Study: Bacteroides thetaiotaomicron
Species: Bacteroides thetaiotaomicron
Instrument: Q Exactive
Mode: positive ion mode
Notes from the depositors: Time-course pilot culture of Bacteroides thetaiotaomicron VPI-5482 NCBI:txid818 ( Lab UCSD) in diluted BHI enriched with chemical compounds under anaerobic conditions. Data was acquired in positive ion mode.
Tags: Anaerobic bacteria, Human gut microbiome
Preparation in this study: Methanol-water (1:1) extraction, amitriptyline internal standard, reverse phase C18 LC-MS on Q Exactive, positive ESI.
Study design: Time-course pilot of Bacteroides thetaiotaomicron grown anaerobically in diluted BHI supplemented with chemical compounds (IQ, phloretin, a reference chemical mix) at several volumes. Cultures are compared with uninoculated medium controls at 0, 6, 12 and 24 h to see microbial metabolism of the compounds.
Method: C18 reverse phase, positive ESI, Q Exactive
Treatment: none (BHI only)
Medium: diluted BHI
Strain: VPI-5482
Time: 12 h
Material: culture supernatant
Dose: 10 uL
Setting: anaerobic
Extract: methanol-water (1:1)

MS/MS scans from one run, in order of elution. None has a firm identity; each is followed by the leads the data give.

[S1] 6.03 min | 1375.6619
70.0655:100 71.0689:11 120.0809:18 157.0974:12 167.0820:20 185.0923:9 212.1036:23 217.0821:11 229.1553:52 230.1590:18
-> By mass alone: 167.0820 C8H11N2O2+, 157.0974 C7H13N2O2+, 120.0809 C8H10N+, 70.0655 C4H8N+. Often a marker: 120.0809 (phenylalanine immonium), 70.0655 (proline immonium); isomers are possible. Formula: undetermined. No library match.

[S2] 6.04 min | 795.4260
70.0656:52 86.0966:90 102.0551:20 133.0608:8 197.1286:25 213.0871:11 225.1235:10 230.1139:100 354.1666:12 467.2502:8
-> C36H59N8O12+; most likely C36H58N8O12 as [M+H]+. No structure assigned.
Annotated peaks: 230.1139 C9H16N3O4+; 225.1235 C11H17N2O3+; 213.0871 C9H13N2O4+; 197.1286 C10H17N2O2+; 133.0608 C4H9N2O3+; 102.0551 C4H8NO2+; 86.0966 C5H12N+; 70.0656 C4H8N+

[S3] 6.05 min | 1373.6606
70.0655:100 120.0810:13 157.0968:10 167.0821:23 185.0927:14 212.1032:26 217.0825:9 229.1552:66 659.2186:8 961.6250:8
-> By mass alone: 167.0821 C8H11N2O2+, 120.0810 C8H10N+, 70.0655 C4H8N+. Often a marker: 70.0655 (proline immonium); isomers are possible. Formula: undetermined. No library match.

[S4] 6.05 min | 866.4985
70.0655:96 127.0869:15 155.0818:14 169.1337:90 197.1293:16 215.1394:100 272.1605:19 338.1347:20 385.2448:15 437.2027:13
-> By mass alone: 169.1337 C9H17N2O+, 155.0818 C7H11N2O2+, 127.0869 C6H11N2O+, 70.0655 C4H8N+. Often a marker: 70.0655 (proline immonium); isomers are possible. Formula: undetermined. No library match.

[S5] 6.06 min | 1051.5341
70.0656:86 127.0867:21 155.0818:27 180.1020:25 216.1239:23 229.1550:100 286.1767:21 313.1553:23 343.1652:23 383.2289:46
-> C52H75N8O15+; most likely C52H74N8O15 as [M+H]+. No structure assigned. Likely class: Carboxylic acids and derivatives.
Annotated peaks: 343.1652 C19H23N2O4+; 313.1553 C18H21N2O3+; 286.1767 C13H24N3O4+; 229.1550 C11H21N2O3+; 180.1020 C10H14NO2+; 155.0818 C7H11N2O2+; 127.0867 C6H11N2O+; 70.0656 C4H8N+

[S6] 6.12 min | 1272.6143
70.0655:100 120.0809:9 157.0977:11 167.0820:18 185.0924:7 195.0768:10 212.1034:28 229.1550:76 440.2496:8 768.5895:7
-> By mass alone: 167.0820 C8H11N2O2+, 157.0977 C7H13N2O2+, 120.0809 C8H10N+, 70.0655 C4H8N+. Often a marker: 70.0655 (proline immonium); isomers are possible. Formula: undetermined. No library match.

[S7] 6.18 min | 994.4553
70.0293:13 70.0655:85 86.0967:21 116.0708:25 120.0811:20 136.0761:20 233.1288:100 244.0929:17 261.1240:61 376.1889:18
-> By mass alone: 136.0761 C8H10NO+, 120.0811 C8H10N+, 116.0708 C5H10NO2+, 86.0967 C5H12N+, 70.0655 C4H8N+, 70.0293 C3H4NO+. Often a marker: 136.0761 (tyrosine immonium), 120.0811 (phenylalanine immonium), 86.0967 (leucine or isoleucine immonium); isomers are possible. Formula: undetermined. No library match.

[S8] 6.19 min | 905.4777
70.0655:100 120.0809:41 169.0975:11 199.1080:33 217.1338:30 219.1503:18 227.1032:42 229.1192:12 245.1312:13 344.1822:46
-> Likely CC(NC(=O)C(NC(=O)C(N)Cc1ccccc1)C(C)C)C(=O)N1CCCC1C(=O)NC(Cc1ccccc1)C(=O)N1CCCC1C(=O)NC(CCC(=O)O)C(=O)NC(C(=O)O)C(C)C or a close isomer (C46H64N8O11, [M+H]+). Likely class: Carboxylic acids and derivatives.
Annotated peaks: 227.1032 C10H15N2O4+; 219.1503 C13H19N2O+; 217.1338 C13H17N2O+; 199.1080 C9H15N2O3+; 169.0975 C8H13N2O2+; 120.0809 C8H10N+; 70.0655 C4H8N+
Candidates for C46H64N8O11 [M+H]+, with the chance of each: CC(NC(=O)C(NC(=O)C(N)Cc1ccccc1)C(C)C)C(=O)N1CCCC1C(=O)NC(Cc1ccccc1)C(=O)N1CCCC1C(=O)NC(CCC(=O)O)C(=O)NC(C(=O)O)C(C)C 0.73; not listed 0.27

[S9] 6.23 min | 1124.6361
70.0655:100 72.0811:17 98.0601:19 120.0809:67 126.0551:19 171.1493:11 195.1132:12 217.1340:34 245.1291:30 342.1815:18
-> By mass alone: 171.1493 C9H19N2O+, 126.0551 C6H8NO2+, 120.0809 C8H10N+, 98.0601 C5H8NO+, 72.0811 C4H10N+, 70.0655 C4H8N+. Often a marker: 120.0809 (phenylalanine immonium), 70.0655 (proline immonium); isomers are possible. Formula: undetermined. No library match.

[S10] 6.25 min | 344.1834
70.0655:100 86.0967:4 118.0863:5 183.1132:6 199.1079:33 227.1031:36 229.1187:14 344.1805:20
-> [M+H]+ of C15H25N3O6; a weak lead is Pro-Glu-Val, CC(C)C(NC(=O)C(CCC(=O)O)NC(=O)C1CCCN1)C(=O)O or something close to it. Likely class: Carboxylic acids and derivatives.
Annotated peaks: 344.1805 precursor; 229.1187 C10H17N2O4+; 227.1031 C10H15N2O4+; 199.1079 C9H15N2O3+; 183.1132 C9H15N2O2+; 118.0863 C5H12NO2+; 70.0655 C4H8N+
Candidates for C15H25N3O6 [M+H]+, with the chance of each: Pro-Glu-Val, CC(C)C(NC(=O)C(CCC(=O)O)NC(=O)C1CCCN1)C(=O)O 0.62; not listed 0.38

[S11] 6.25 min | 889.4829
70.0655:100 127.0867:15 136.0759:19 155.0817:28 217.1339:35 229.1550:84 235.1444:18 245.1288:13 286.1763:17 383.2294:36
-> [M+H]+ of C46H64N8O10; a weak lead is CCC(C)C(NC(=O)C1CCCN1C(=O)CNC(=O)C1CCCN1C(=O)C(Cc1ccccc1)NC(=O)C1CCCN1C(=O)C(Cc1ccc(O)cc1)NC(=O)C(N)C(C)C)C(=O)O or something close to it. Likely class: Carboxylic acids and derivatives.
Annotated peaks: 286.1763 C13H24N3O4+; 245.1288 C14H17N2O2+; 235.1444 C13H19N2O2+; 229.1550 C11H21N2O3+; 217.1339 C13H17N2O+; 155.0817 C7H11N2O2+; 136.0759 C8H10NO+; 127.0867 C6H11N2O+; 70.0655 C4H8N+
Candidates for C46H64N8O10 [M+H]+, with the chance of each: CCC(C)C(NC(=O)C1CCCN1C(=O)CNC(=O)C1CCCN1C(=O)C(Cc1ccccc1)NC(=O)C1CCCN1C(=O)C(Cc1ccc(O)cc1)NC(=O)C(N)C(C)C)C(=O)O 0.23; CCC(C)C(NC(=O)C1CCCN1C(=O)CNC(=O)C1CCCN1C(=O)C(Cc1ccccc1)NC(=O)C1CCCN1C(=O)C(NC(=O)C(N)Cc1ccc(O)cc1)C(C)C)C(=O)O (in silico) 0.03; not listed 0.74

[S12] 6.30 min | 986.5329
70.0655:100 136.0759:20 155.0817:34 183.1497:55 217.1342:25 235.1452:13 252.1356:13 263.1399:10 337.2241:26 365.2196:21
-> [M+H]+ of C51H71N9O11; a weak lead is CCC(C)C(NC(=O)C1CCCN1C(=O)CNC(=O)C1CCCN1C(=O)C(Cc1ccccc1)NC(=O)C1CCCN1C(=O)C(Cc1ccc(O)cc1)NC(=O)C(N)C(C)C)C(=O)N1CCCC1C(=O)O or something close to it.
Annotated peaks: 337.2241 C17H29N4O3+; 263.1399 C14H19N2O3+; 235.1452 C13H19N2O2+; 217.1342 C13H17N2O+; 183.1497 C10H19N2O+; 155.0817 C7H11N2O2+; 136.0759 C8H10NO+; 70.0655 C4H8N+
Candidates for C51H71N9O11 [M+H]+, with the chance of each: CCC(C)C(NC(=O)C1CCCN1C(=O)CNC(=O)C1CCCN1C(=O)C(Cc1ccccc1)NC(=O)C1CCCN1C(=O)C(Cc1ccc(O)cc1)NC(=O)C(N)C(C)C)C(=O)N1CCCC1C(=O)O 0.35; not listed 0.65

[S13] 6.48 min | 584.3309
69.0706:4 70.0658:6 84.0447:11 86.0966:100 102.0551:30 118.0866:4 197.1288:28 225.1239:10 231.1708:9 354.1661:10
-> C27H46N5O9+; most likely C27H45N5O9 as [M+H]+. No structure assigned.
Annotated peaks: 354.1661 C16H24N3O6+; 231.1708 C11H23N2O3+; 225.1239 C11H17N2O3+; 197.1288 C10H17N2O2+; 118.0866 C5H12NO2+; 102.0551 C4H8NO2+; 86.0966 C5H12N+; 84.0447 C4H6NO+; 70.0658 C4H8N+; 69.0706 C5H9+
Candidates for C27H45N5O9 [M+H]+, with the chance of each: CCC(C)C(NC(=O)C1CCC(=O)N1)C(=O)NC(CCC(=O)O)C(=O)NC(C(=O)NC(C(=O)O)C(C)C)C(C)CC (in silico) 0.15; not listed 0.85

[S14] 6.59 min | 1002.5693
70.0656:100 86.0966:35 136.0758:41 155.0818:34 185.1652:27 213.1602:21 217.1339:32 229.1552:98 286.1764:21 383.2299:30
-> Tentative composition C52H76N9O11+.
Annotated peaks: 286.1764 C13H24N3O4+; 229.1552 C11H21N2O3+; 217.1339 C13H17N2O+; 213.1602 C11H21N2O2+; 185.1652 C10H21N2O+; 155.0818 C7H11N2O2+; 136.0758 C8H10NO+; 86.0966 C5H12N+; 70.0656 C4H8N+

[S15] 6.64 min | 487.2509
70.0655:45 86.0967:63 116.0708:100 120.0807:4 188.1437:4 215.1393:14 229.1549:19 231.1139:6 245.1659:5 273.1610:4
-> By mass alone: 116.0708 C5H10NO2+, 86.0967 C5H12N+, 70.0655 C4H8N+. Often a marker: 86.0967 (leucine or isoleucine immonium), 70.0655 (proline immonium); isomers are possible. Formula: undetermined. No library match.

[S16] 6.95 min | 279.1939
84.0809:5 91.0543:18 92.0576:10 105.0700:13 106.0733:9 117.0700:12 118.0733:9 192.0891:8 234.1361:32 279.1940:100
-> Tentative composition C20H24N+. The selected precursor is its M+1 isotope peak.

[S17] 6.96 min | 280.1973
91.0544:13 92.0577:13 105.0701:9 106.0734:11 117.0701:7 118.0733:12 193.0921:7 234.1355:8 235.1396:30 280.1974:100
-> Neutral losses: C2H7N to 235.1396. Formula: undetermined. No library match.

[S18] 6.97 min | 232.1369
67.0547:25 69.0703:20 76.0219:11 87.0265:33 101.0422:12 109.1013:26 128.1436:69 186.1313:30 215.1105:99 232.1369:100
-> [M+H]+ of C11H21NO2S, probably 2-heptyl-1,3-thiazolidine-4-carboxylic acid, CCCCCCCC1NC(C(=O)O)CS1. Likely class: Carboxylic acids and derivatives.
Annotated peaks: 232.1369 precursor; 215.1105 C11H19O2S+ loss of NH3; 186.1313 C10H20NS+ loss of CH2O2; 128.1436 C8H18N+; 109.1013 C8H13+; 101.0422 C5H9S+; 87.0265 C4H7S+; 76.0219 C2H6NS+; 69.0703 C5H9+; 67.0547 C5H7+
Candidates for C11H21NO2S [M+H]+, with the chance of each: 2-heptyl-1,3-thiazolidine-4-carboxylic acid, CCCCCCCC1NC(C(=O)O)CS1 0.71; 2-heptan-3-yl-1,3-thiazolidine-4-carboxylic acid, CCCCC(CC)C1NC(C(=O)O)CS1 0.03; not listed 0.26

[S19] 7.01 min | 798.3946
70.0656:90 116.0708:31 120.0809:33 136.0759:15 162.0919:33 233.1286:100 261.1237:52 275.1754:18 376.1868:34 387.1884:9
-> Tentative composition C40H56N5O12+.
Annotated peaks: 387.1884 C16H27N4O7+; 376.1868 C19H26N3O5+; 275.1754 C16H23N2O2+; 261.1237 C14H17N2O3+; 233.1286 C13H17N2O2+; 162.0919 C10H12NO+; 136.0759 C8H10NO+; 120.0809 C8H10N+; 116.0708 C5H10NO2+; 70.0656 C4H8N+

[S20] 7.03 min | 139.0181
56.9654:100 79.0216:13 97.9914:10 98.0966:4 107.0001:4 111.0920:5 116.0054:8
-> Probably not a sample metabolite as such: calcium adduct ion, CaC4H7N2O+.

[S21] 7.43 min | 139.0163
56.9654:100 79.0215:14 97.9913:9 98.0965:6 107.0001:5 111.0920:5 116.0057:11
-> Formula: undetermined. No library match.

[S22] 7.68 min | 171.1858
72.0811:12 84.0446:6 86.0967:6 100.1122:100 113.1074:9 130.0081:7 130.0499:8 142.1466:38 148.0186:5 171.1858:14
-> C10H23N2+; most likely C10H22N2 as [M+H]+. No structure assigned.
Annotated peaks: 171.1858 precursor; 113.1074 C6H13N2+ loss of C4H10; 100.1122 C6H14N+ loss of C4H9N; 86.0967 C5H12N+ loss of C5H11N; 72.0811 C4H10N+ loss of C6H13N

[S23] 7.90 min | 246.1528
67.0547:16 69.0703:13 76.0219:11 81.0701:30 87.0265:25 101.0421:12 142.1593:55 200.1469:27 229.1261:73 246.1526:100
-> [M+H]+ of C12H23NO2S, probably 2-octyl-1,3-thiazolidine-4-carboxylic acid, CCCCCCCCC1NC(C(=O)O)CS1. Likely class: Carboxylic acids and derivatives.
Annotated peaks: 246.1526 precursor; 229.1261 C12H21O2S+ loss of NH3; 200.1469 C11H22NS+ loss of CH2O2; 142.1593 C9H20N+; 101.0421 C5H9S+; 87.0265 C4H7S+; 81.0701 C6H9+; 76.0219 C2H6NS+; 69.0703 C5H9+; 67.0547 C5H7+
Candidates for C12H23NO2S [M+H]+, with the chance of each: 2-octyl-1,3-thiazolidine-4-carboxylic acid, CCCCCCCCC1NC(C(=O)O)CS1 0.70; not listed 0.30

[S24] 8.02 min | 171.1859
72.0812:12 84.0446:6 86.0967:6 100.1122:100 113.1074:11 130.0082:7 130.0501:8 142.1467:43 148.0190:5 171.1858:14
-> C10H23N2+; most likely C10H22N2 as [M+H]+. No structure assigned.
Annotated peaks: 171.1858 precursor; 113.1074 C6H13N2+ loss of C4H10; 100.1122 C6H14N+ loss of C4H9N; 86.0967 C5H12N+ loss of C5H11N; 72.0812 C4H10N+ loss of C6H13N
Candidates for C10H22N2 [M+H]+, with the chance of each: N,N,N',N'-tetraethylethene-1,2-diamine, CCN(C=CN(CC)CC)CC 0.17; not listed 0.83

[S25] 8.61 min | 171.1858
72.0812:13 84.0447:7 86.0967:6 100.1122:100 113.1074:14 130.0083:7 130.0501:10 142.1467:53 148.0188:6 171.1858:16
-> C10H23N2+; most likely C10H22N2 as [M+H]+. No structure assigned.
Annotated peaks: 171.1858 precursor; 113.1074 C6H13N2+ loss of C4H10; 100.1122 C6H14N+ loss of C4H9N; 86.0967 C5H12N+ loss of C5H11N; 72.0812 C4H10N+ loss of C6H13N
Candidates for C10H22N2 [M+H]+, with the chance of each: N,N,N',N'-tetraethylethene-1,2-diamine, CCN(C=CN(CC)CC)CC 0.17; not listed 0.83

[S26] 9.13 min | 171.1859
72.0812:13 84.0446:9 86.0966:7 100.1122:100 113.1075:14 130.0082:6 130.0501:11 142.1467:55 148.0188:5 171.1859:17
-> C10H23N2+; most likely C10H22N2 as [M+H]+. No structure assigned.
Annotated peaks: 171.1859 precursor; 113.1075 C6H13N2+ loss of C4H10; 100.1122 C6H14N+ loss of C4H9N; 86.0966 C5H12N+ loss of C5H11N; 72.0812 C4H10N+ loss of C6H13N
Candidates for C10H22N2 [M+H]+, with the chance of each: N,N,N',N'-tetraethylethene-1,2-diamine, CCN(C=CN(CC)CC)CC 0.17; not listed 0.83

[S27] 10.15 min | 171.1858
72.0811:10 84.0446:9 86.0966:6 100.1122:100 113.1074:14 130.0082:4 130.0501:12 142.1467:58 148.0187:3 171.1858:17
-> C10H23N2+; most likely C10H22N2 as [M+H]+. No structure assigned.
Annotated peaks: 171.1858 precursor; 113.1074 C6H13N2+ loss of C4H10; 100.1122 C6H14N+ loss of C4H9N; 86.0966 C5H12N+ loss of C5H11N; 72.0811 C4H10N+ loss of C6H13N
Candidates for C10H22N2 [M+H]+, with the chance of each: N,N,N',N'-tetraethylethene-1,2-diamine, CCN(C=CN(CC)CC)CC 0.17; not listed 0.83

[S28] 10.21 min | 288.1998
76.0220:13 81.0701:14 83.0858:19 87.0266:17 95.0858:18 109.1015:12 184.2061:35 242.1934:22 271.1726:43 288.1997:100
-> [M+H]+ of C15H29NO2S; a weak lead is 2-undecyl-1,3-thiazolidine-4-carboxylic Acid, CCCCCCCCCCCC1NC(C(=O)O)CS1 or something close to it. Likely class: Carboxylic acids and derivatives.
Annotated peaks: 288.1997 precursor; 271.1726 C15H27O2S+ loss of NH3; 242.1934 C14H28NS+ loss of CH2O2; 184.2061 C12H26N+; 109.1015 C8H13+; 95.0858 C7H11+; 87.0266 C4H7S+; 83.0858 C6H11+; 81.0701 C6H9+; 76.0220 C2H6NS+
Candidates for C15H29NO2S [M+H]+, with the chance of each: 2-undecyl-1,3-thiazolidine-4-carboxylic Acid, CCCCCCCCCCCC1NC(C(=O)O)CS1 0.58; 2-undecan-2-yl-1,3-thiazolidine-4-carboxylic acid, CCCCCCCCCC(C)C1NC(C(=O)O)CS1 0.10; not listed 0.32

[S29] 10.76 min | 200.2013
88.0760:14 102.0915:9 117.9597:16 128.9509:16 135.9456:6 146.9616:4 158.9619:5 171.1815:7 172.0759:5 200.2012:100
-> The ion is C12H26NO+.

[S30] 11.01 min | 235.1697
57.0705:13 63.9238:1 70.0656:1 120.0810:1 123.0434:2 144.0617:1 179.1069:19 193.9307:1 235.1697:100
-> [M+H]+ of C15H22O2, probably 3,5-Ditert-butyl-4-hydroxybenzaldehyde, CC(C)(C)c1cc(C=O)cc(C(C)(C)C)c1O.
Annotated peaks: 235.1697 precursor; 179.1069 C11H15O2+ (*c1cc(C=O)cc(C(C)(C)C)c1O); 123.0434 C7H7O2+; 57.0705 C4H9+ (*C(C)(C)C)
Candidates for C15H22O2 [M+H]+, with the chance of each: 3,5-Ditert-butyl-4-hydroxybenzaldehyde, CC(C)(C)c1cc(C=O)cc(C(C)(C)C)c1O 0.88; 3,5-Di-tert-butylsalicylaldehyde, CC(C)(C)c1cc(C=O)c(O)c(C(C)(C)C)c1 0.06; not listed 0.06
